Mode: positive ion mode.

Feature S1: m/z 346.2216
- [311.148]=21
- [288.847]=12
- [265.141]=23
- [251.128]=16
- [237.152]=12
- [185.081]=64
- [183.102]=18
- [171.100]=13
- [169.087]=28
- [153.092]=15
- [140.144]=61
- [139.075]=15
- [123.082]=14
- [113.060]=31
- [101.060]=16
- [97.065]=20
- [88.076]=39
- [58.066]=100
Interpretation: Fragment formulas: 185.081 C9H13O4+, 113.060 C6H9O2+. Ion formula probably C17H32NO6+. RT = 8.8 min Energy setting: 30.

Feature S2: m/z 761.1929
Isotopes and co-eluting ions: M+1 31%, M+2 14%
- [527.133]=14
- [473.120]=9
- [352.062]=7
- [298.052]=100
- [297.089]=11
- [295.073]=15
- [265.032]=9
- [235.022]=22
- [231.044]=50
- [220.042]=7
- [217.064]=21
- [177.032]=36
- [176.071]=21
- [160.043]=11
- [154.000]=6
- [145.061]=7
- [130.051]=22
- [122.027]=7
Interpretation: Fragments with one fitting formula: 145.061 C5H9N2O3+, 130.051 C5H8NO3+. No confident formula. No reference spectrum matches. RT = 8.7 min Energy setting: 30.

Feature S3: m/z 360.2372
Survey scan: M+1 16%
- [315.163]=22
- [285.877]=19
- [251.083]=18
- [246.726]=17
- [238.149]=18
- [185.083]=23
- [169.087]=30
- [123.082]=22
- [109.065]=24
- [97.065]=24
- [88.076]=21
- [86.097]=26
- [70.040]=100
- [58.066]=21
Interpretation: Ion formula probably C18H34NO6+. This scan alone may not settle the call. RT = 8.8 min Energy setting: 30.

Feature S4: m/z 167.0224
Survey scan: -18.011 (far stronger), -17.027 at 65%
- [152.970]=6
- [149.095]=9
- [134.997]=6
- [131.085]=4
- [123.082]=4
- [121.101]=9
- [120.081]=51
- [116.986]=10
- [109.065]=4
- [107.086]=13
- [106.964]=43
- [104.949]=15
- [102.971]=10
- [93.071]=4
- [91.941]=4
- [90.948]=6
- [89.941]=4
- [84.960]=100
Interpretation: Reads as inorganic or metal-containing ion. RT = 8.8 min Energy setting: 30.

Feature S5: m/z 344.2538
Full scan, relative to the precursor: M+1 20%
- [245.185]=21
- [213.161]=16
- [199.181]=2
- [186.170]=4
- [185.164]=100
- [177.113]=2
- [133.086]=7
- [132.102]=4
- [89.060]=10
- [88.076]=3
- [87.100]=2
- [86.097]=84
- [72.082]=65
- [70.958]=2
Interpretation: Main product ions: 213.161 C11H21N2O2+, 132.102 C6H14NO2+, 86.097 C5H12N+, 72.082 C4H10N+. Composition C17H34N3O4+; not identified further. Likely class: Polypeptides. RT = 8.7 min Energy setting: 30.

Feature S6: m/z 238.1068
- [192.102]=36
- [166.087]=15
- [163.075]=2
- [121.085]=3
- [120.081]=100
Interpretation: Precursor loses CH2O2 to 192.102. Fragments: 192.102 C11H14NO2+, 120.081 C8H10N+. Ion C12H16NO4+, likely [M+H]+ of C12H15NO4; structure open. Likely class: Carboxylic acids and derivatives. RT = 8.7 min Energy setting: 30.
Possible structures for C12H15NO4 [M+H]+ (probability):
- 30% N-lactoyl-phenylalanine, CC(O)C(=O)NC(Cc1ccccc1)C(=O)O
- 7% 3-hydroxypropionyl phenylalanine, O=C(CCO)NC(Cc1ccccc1)C(=O)O
- 63% other

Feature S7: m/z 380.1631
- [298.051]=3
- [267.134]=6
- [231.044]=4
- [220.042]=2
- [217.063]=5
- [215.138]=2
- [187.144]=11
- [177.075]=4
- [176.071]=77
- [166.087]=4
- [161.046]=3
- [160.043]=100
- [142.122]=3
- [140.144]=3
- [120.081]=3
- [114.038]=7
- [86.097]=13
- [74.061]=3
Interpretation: Candidate ion formulas, none certain: C18H26N3O4S+ (score 0.73, explains 76%). Top candidate: [M+H]+ of C18H25N3O4S. If C18H26N3O4S+: fragments: 176.071 C10H10NO2+, 160.043 C6H10NO2S+. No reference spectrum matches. RT = 8.8 min Energy setting: 30.

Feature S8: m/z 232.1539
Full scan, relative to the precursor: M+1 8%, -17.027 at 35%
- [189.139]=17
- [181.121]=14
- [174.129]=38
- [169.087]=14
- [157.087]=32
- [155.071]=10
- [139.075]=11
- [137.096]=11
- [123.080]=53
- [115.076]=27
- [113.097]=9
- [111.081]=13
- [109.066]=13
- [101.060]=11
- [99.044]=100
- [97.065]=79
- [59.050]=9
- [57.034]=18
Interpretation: Assigned ions: 123.080 C8H11O+, 99.044 C5H7O2+, 97.065 C6H9O+. Ion C11H22NO4+, likely [M+NH4]+ of C11H18O4; structure open. RT = 8.7 min Energy setting: 30.

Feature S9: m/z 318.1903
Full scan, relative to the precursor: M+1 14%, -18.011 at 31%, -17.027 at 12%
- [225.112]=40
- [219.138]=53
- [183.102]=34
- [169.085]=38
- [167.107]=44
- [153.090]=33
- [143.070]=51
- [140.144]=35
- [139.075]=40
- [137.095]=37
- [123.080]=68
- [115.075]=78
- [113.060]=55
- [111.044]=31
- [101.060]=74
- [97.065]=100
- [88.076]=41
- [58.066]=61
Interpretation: Fragment formulas: 115.075 C6H11O2+, 97.065 C6H9O+. Ion formula probably C15H28NO6+. RT = 8.8 min Energy setting: 30.

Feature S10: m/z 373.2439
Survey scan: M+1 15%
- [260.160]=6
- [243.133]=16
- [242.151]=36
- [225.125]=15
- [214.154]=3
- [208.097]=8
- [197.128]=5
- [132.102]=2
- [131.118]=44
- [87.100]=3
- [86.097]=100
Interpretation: Assigned ions: 131.118 C6H15N2O+, 86.097 C5H12N+. Tentatively Gln-Leu-Ile, CCC(C)C(NC(=O)C(CC(C)C)NC(=O)C(N)CCC(N)=O)C(=O)O or a related isomer (C17H32N4O5, [M+H]+). RT = 8.7 min Energy setting: 30.

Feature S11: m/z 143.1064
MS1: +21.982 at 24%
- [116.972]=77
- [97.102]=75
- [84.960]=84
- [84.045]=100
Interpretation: Precursor loses CH2O2 to 97.102. Ion C8H15O2+, likely [M+H]+ of C8H14O2; structure open. Much of the strong signal is not assigned to this ion. RT = 8.8 min Energy setting: 30.

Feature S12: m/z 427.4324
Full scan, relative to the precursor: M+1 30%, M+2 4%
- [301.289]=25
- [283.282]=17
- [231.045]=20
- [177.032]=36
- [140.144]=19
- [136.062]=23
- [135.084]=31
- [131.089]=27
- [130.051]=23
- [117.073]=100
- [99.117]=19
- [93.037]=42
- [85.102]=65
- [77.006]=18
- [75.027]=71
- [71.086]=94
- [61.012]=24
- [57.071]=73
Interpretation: Fragments with one fitting formula: 140.144 C9H18N+, 136.062 C5H6N5+, 130.051 C5H8NO3+, 85.102 C6H13+, 71.086 C5H11+. Commonly read as 136.062 (protonated adenine), though other structures fit. No confident formula. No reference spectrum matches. RT = 8.7 min Energy setting: 30.

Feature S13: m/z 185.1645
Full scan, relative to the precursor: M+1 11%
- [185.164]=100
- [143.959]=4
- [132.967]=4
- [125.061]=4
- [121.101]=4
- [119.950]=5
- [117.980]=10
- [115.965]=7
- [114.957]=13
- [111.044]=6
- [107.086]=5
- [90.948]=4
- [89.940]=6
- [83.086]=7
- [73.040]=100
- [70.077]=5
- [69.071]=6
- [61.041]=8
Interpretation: Fragments: 83.086 C6H11+, 73.040 C2H5N2O+, 69.071 C5H9+. Ion formula probably C10H21N2O+. RT = 8.8 min Energy setting: 30.

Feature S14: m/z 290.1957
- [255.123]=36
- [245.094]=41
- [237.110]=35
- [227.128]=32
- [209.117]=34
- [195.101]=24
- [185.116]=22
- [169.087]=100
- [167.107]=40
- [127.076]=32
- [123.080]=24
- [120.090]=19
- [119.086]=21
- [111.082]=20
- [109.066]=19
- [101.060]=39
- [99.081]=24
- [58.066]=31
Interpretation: Peaks explained: 209.117 C12H17O3+, 127.076 C7H11O2+, 101.060 C5H9O2+. Ion formula probably C14H28NO5+. RT = 8.7 min Energy setting: 30.

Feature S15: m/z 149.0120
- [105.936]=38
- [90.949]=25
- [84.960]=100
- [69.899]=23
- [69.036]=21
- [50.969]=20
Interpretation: Reads as inorganic or metal-containing ion. RT = 8.8 min Energy setting: 30.

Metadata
Organism: Homo sapiens
Instrument: Agilent 6545 QTOF
Strain: MDA-MB-231
Material: breast cancer cells
Extract: 80% methanol
Genotype: KDM2B knockdown (shKDM2B)
This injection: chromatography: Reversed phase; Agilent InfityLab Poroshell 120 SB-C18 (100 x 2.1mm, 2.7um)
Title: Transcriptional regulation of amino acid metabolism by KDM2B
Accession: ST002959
